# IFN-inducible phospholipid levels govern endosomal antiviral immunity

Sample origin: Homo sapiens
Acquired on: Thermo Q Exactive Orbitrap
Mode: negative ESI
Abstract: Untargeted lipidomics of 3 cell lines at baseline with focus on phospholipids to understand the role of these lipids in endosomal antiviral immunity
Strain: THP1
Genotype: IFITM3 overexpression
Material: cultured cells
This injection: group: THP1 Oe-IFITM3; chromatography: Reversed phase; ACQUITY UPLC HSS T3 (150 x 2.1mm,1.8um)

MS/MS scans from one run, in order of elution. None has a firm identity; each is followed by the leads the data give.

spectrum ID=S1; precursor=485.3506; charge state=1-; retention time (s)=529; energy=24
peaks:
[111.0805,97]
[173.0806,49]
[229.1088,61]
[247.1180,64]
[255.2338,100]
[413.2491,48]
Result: Composition C27H49O7-; not identified further.

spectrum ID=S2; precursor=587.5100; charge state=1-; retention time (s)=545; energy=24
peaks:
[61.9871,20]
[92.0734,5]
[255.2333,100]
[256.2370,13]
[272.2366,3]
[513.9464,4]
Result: Ranked ion formulas (unconfirmed): C35H71O4S- (score 0.13, explains 46%). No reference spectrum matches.

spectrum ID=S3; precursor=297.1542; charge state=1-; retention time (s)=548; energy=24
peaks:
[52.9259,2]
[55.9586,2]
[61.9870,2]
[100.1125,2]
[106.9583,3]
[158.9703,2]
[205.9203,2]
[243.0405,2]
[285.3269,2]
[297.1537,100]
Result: Composition C16H25O3S-; not identified further. A better scan would help confirm this.

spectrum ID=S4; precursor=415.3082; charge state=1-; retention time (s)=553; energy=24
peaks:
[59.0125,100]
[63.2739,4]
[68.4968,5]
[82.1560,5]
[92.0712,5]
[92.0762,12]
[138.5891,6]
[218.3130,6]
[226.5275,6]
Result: Ion formula probably C23H43O6-.

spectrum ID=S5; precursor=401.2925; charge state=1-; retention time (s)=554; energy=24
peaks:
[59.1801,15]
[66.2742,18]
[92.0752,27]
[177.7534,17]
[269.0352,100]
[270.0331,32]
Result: Ion formula probably C22H41O6-. Much of the strong signal is not assigned to this ion.

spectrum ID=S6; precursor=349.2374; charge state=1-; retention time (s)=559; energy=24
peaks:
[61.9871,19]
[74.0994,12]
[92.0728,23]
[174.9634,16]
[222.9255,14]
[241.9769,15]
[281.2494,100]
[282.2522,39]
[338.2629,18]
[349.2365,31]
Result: Ion formula probably C19H34NaO4-. This ion alone may not settle the call. Much of the strong signal is not assigned to this ion.

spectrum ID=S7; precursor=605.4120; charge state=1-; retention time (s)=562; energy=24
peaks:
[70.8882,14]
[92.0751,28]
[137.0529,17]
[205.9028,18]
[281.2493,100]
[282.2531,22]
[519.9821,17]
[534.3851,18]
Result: Ranked ion formulas (unconfirmed): C32H63O6P2- (score 0.17, explains 45%). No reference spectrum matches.

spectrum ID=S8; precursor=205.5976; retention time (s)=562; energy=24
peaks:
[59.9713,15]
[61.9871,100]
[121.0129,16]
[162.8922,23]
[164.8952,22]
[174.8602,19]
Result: Reads as inorganic or metal-containing ion. (p = 0.65)
